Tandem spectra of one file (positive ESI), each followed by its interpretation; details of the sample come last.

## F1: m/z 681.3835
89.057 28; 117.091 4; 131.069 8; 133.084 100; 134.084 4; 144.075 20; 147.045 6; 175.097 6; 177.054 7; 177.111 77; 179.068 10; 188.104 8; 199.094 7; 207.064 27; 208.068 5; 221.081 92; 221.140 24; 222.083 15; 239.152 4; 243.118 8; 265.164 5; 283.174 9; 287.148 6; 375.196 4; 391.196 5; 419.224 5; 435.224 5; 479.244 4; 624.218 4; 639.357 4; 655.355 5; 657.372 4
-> Tentative composition C36H57O12+. Another ion of the same compound would help confirm this. RT 2.5 min.
Annotated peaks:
- m/z 479.244 C22H39O11+
- m/z 435.224 C20H35O10+
- m/z 419.224 C20H35O9+
- m/z 391.196 C18H31O9+
- m/z 287.148 C14H23O6+
- m/z 283.174 C12H27O7+
- m/z 265.164 C12H25O6+
- m/z 243.118 C19H15+
- m/z 221.140 C10H21O5+
- m/z 221.081 C12H13O4+
- m/z 207.064 C11H11O4+
- m/z 199.094 C10H15O4+
- m/z 177.111 C8H17O4+
- m/z 177.054 C10H9O3+
- m/z 175.097 C8H15O4+
- m/z 147.045 C9H7O2+
- m/z 133.084 C6H13O3+
- m/z 131.069 C6H11O3+
- m/z 117.091 C6H13O2+

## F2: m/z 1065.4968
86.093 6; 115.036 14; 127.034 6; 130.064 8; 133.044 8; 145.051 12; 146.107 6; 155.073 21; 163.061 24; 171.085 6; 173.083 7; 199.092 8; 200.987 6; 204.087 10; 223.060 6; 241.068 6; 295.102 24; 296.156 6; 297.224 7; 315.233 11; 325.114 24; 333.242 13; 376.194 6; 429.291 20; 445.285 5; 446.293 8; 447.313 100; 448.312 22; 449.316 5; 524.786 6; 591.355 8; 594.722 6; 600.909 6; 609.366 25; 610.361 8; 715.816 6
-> Likely formula C50H78O24 ([M+H]+, ion C50H79O24+). Likely class: Steroids and steroid derivatives. What was isolated is the M+2 isotope of that ion. RT 3.4 min.

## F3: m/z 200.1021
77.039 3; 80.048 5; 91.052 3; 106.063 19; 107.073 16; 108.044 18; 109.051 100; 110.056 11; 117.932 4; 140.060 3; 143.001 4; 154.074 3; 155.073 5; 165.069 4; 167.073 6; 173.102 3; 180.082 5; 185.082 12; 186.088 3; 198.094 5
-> Tentative composition C8H14N3O3+. A better scan would help confirm this. RT 3.7 min.
Annotated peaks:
- m/z 108.044 C6H6NO+
- m/z 106.063 C7H8N+
- m/z 80.048 C5H6N+

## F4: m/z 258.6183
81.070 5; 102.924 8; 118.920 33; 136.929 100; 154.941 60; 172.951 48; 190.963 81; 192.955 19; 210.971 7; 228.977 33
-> Reads as inorganic or metal-containing ion. RT 5.2 min.

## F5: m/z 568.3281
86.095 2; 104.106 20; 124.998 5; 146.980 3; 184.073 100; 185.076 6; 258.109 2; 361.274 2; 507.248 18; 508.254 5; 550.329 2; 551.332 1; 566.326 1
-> A weak lead: PC 18:1;O2, C26H50NO10P, [M+H]+. RT 5.3 min.
Annotated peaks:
- m/z 184.073 C5H15NO4P+
- m/z 124.998 C2H6O4P+
- m/z 104.106 C5H14NO+

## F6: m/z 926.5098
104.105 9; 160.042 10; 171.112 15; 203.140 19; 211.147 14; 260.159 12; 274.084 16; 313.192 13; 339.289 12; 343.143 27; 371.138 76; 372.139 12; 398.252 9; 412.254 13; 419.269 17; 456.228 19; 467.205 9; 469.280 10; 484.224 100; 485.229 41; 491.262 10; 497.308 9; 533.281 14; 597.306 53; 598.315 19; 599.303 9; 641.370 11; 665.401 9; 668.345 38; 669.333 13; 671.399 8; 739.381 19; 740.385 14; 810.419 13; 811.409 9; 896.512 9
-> Tentative composition C47H76NO17+. RT 6.1 min.
Annotated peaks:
- m/z 811.409 C41H63O16+
- m/z 740.385 C37H58NO14+
- m/z 671.399 C35H59O12+
- m/z 669.333 C30H53O16+
- m/z 668.345 C30H54NO15+
- m/z 665.401 C29H61O16+
- m/z 599.303 C30H47O12+
- m/z 597.306 C27H49O14+
- m/z 533.281 C22H45O14+
- m/z 484.224 C34H30NO2+
- m/z 469.280 C25H41O8+
- m/z 419.269 C32H35+
- m/z 412.254 C18H38NO9+
- m/z 339.289 C21H39O3+
- m/z 313.192 C24H25+
- m/z 211.147 C16H19+
Chance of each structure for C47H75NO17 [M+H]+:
- Nystatin, CC1C=CC=CCCC=CC=CC=CC=CC(OC2OC(C)C(O)C(N)C2O)CC2OC(O)(CC(O)C(O)CCC(O)CC(O)CC(O)CC(=O)OC(C)C(C)C1O)CC(O)C2C(=O)O (0.11)
- CC1C=CC=CCCC=CC=CC=CC=CC(OC2OC(C)C(O)C(N)C2O)CC(O)C(C(=O)O)C(O)CC(=O)CC(O)C(O)CCC(O)CC(O)CC(O)CC(=O)OC(C)C(C)C1O (0.05)
- Amphotericin A, CC1C=CC=CCCC=CC=CC=CC=CC(OC2OC(C)C(O)C(N)C2O)CC2OC(O)(CC(O)CC(O)C(O)CCC(O)CC(O)CC(=O)OC(C)C(C)C1O)CC(O)C2C(=O)O (0.03)
- other (0.81)

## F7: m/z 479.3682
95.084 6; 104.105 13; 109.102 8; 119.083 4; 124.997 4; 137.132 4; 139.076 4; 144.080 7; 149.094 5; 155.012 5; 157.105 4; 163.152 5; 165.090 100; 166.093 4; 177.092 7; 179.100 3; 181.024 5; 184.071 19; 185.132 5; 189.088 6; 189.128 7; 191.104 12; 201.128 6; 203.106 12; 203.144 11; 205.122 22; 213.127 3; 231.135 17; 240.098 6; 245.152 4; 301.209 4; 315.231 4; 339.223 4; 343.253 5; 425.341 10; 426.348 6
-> Likely formula C29H50O5 ([M+H]+, ion C29H51O5+). Likely class: Prenol lipids. A better scan would help confirm this. RT 6.2 min.
Annotated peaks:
- m/z 425.341 C29H45O2+
- m/z 245.152 C16H21O2+
- m/z 205.122 C13H17O2+
- m/z 203.144 C14H19O+
- m/z 203.106 C13H15O2+
- m/z 201.128 C14H17O+
- m/z 191.104 C12H15O2+
- m/z 189.128 C13H17O+
- m/z 185.132 C14H17+
- m/z 177.092 C11H13O2+
- m/z 165.090 C10H13O2+
- m/z 149.094 C10H13O+
- m/z 139.076 C8H11O2+
- m/z 109.102 C8H13+
- m/z 95.084 C7H11+
Chance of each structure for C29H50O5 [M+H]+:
- Cc1c(C)c2c(c(C)c1O)CCC(C)(CCCC(C)CCCC(C)(O)CCC(O)C(C)(C)O)O2 (0.24)
- Cc1c(C)c2c(c(C)c1O)CCC(C)(CCCC(CO)CCCC(CO)CCCC(C)CO)O2 (0.08)
- CCC(O)C(O)CCC(C)(O)CCCC(C)CCCC1(C)CCc2c(C)c(O)c(C)c(C)c2O1 (0.06)
- other (0.62)

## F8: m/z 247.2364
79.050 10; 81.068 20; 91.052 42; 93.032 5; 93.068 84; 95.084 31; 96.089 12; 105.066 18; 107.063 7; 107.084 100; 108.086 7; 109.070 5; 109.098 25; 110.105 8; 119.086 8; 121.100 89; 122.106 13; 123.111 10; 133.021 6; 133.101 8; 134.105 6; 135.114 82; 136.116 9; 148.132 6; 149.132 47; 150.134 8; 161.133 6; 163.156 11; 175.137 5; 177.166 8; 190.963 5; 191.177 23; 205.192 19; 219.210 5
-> Tentative composition C16H32Na+. RT 7.1 min.

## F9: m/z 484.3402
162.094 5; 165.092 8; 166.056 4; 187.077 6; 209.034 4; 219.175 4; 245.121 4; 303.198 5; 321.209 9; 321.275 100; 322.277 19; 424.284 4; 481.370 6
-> Tentative composition C30H46NO4+. A better scan would help confirm this. RT 7.6 min.
Annotated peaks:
- m/z 321.275 C21H37O2+
- m/z 303.198 C19H27O3+
- m/z 187.077 C12H11O2+
- m/z 165.092 C10H13O2+

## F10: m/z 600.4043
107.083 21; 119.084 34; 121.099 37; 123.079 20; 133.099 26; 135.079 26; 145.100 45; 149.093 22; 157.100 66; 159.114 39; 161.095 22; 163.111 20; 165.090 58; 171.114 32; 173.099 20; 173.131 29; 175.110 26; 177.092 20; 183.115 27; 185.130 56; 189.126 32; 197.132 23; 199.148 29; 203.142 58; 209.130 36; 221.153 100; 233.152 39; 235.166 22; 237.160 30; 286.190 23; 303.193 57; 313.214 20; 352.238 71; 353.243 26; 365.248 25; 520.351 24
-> A weak lead: LPC 24:4, C32H58NO7P, [M+H]+. A better scan would help confirm this. RT 9.0 min.
Annotated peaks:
- m/z 520.351 C30H51NO4P+
- m/z 303.193 C19H27O3+
- m/z 237.160 C11H26O3P+
- m/z 233.152 C15H21O2+
- m/z 221.153 C14H21O2+
- m/z 209.130 C9H22O3P+
- m/z 203.142 C14H19O+
- m/z 199.148 C15H19+
- m/z 189.126 C13H17O+
- m/z 177.092 C11H13O2+
- m/z 175.110 C12H15O+
- m/z 173.131 C13H17+
- m/z 165.090 C10H13O2+
- m/z 163.111 C11H15O+
- m/z 161.095 C11H13O+
- m/z 157.100 C12H13+
- m/z 145.100 C11H13+
- m/z 135.079 C9H11O+
- m/z 123.079 C8H11O+
- m/z 121.099 C9H13+
- m/z 119.084 C9H11+

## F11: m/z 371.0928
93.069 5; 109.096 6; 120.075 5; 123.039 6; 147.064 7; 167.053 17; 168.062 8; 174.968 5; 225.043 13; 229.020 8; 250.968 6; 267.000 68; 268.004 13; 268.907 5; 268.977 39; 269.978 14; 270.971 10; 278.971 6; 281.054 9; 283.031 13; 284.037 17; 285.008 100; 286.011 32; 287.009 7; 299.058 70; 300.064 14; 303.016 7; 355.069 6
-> Reads as siloxane background ion. RT 10.0 min.

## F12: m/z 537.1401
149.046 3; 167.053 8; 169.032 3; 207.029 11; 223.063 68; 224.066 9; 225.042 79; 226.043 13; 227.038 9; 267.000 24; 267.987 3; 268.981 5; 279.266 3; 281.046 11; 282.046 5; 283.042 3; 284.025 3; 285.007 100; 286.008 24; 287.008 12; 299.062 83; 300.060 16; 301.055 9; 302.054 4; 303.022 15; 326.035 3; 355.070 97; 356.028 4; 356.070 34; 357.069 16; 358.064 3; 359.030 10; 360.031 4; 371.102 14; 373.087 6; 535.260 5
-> Reads as siloxane background ion. RT 10.1 min.

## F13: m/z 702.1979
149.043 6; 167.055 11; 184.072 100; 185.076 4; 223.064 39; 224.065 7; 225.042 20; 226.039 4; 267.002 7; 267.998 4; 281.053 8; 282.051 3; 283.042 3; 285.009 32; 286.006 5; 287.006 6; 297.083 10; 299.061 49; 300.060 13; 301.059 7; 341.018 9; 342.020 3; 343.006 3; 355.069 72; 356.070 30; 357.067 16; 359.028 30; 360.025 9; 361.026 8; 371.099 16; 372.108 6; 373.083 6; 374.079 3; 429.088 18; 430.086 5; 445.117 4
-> Reads as siloxane background ion. RT 12.6 min.

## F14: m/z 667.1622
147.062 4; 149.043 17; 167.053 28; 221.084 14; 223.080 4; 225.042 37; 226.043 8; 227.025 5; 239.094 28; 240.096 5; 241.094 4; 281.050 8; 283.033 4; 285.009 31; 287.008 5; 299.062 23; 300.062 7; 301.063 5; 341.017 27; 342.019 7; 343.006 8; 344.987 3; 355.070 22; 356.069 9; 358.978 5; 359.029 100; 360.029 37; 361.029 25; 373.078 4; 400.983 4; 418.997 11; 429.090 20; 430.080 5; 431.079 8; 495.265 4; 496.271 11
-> Reads as siloxane background ion. RT 12.6 min.

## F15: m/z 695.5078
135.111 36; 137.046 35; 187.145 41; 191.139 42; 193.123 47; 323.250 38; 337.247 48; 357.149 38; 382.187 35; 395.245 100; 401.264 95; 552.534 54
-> Tentative composition C40H71O9+. Another ion of the same compound would help confirm this. RT 12.7 min.

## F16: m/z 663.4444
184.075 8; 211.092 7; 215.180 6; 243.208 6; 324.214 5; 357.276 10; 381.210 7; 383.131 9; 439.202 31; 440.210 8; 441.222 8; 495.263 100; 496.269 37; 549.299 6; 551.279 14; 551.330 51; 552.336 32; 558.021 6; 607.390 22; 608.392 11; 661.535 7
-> [M+H]+ of C42H63O4P, probably Tris(2,4-di-tert-butylphenyl)phosphate, CC(C)(C)c1ccc(OP(=O)(Oc2ccc(C(C)(C)C)cc2C(C)(C)C)Oc2ccc(C(C)(C)C)cc2C(C)(C)C)c(C(C)(C)C)c1. Likely class: Organic phosphoric acids and derivatives. RT 12.8 min.
Annotated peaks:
- m/z 607.390 C38H56O4P+
- m/z 551.330 C34H48O4P+
- m/z 495.263 C30H40O4P+
- m/z 441.222 C26H34O4P+
- m/z 439.202 C26H32O4P+
- m/z 243.208 C18H27+
- m/z 215.180 C16H23+
Chance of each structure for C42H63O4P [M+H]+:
- Tris(2,4-di-tert-butylphenyl)phosphate, CC(C)(C)c1ccc(OP(=O)(Oc2ccc(C(C)(C)C)cc2C(C)(C)C)Oc2ccc(C(C)(C)C)cc2C(C)(C)C)c(C(C)(C)C)c1 (0.81)
- other (0.19)

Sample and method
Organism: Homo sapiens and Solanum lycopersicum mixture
Instrument: maXis
Study design: Benchmark dataset of defined mixtures of four extracts (NIST human serum, two human fecal samples, tomato seedling) at different ratios, run in triplicate. Three chromatographic conditions were run on a qTOF to test ordination methods.
Sample: extract: 70/30 methanol/water, SPE Oasis HLB; material: mixture of human serum (NIST SRM 1950), human fecal extracts and tomato seedling extract; serum percent: 50
Dataset: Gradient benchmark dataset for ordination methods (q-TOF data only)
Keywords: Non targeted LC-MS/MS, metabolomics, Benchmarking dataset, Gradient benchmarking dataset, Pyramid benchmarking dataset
